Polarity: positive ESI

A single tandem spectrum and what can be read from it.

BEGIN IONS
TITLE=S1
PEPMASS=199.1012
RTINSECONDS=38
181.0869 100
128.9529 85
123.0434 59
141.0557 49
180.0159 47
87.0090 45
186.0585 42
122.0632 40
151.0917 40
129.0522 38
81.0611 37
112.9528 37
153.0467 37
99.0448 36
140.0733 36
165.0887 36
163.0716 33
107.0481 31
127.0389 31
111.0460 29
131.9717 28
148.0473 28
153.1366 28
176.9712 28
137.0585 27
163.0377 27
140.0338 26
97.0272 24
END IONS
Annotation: Not annotated.
